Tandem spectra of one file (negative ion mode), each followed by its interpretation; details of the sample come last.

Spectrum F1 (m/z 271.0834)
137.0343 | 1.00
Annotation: The ion is C13H11N4O3-. This scan alone may not settle the call.

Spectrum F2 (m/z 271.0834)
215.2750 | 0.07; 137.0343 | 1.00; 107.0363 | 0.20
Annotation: Best ion formula, uncertain: C13H11N4O3-.

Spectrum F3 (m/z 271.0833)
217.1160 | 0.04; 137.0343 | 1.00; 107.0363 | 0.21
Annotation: The ion is C13H11N4O3-.

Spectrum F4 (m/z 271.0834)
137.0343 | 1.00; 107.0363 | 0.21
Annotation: Best ion formula, uncertain: C13H11N4O3-.

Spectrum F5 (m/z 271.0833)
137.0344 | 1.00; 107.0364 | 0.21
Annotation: Best ion formula, uncertain: C13H11N4O3-.

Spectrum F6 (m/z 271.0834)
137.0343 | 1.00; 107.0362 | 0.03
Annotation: The ion is C13H11N4O3-.

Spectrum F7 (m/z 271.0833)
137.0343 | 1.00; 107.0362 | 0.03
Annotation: The ion is C13H11N4O3-.

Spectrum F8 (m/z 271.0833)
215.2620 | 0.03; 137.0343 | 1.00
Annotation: The ion is C13H11N4O3-. This scan alone may not settle the call.

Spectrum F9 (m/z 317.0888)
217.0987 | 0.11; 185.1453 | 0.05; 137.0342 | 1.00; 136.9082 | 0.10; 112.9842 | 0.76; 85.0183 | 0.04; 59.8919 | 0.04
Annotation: Best ion formula, uncertain: C14H13N4O5-.

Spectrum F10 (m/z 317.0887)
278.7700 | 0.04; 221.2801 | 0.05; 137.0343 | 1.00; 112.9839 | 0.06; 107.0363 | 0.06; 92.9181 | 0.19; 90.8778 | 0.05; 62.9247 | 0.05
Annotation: Best ion formula, uncertain: C14H13N4O5-.

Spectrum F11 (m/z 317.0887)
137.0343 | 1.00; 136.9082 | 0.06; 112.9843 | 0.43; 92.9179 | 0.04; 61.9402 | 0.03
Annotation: Best ion formula, uncertain: C14H13N4O5-.

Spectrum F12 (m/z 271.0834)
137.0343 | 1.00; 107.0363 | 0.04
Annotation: The ion is C13H11N4O3-.

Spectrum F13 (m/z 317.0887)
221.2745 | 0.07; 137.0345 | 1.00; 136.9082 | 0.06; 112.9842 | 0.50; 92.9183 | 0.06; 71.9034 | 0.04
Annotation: Best ion formula, uncertain: C14H13N4O5-.

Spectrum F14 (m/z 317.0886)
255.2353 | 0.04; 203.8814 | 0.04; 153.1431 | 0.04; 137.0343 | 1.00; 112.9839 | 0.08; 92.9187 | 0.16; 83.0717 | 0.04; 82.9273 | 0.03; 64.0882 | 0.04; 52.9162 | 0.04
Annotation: Best ion formula, uncertain: C14H13N4O5-.

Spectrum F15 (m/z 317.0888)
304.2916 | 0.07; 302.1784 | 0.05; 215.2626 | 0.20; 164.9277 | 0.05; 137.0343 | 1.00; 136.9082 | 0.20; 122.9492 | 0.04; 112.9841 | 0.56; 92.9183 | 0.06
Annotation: Best ion formula, uncertain: C14H13N4O5-.
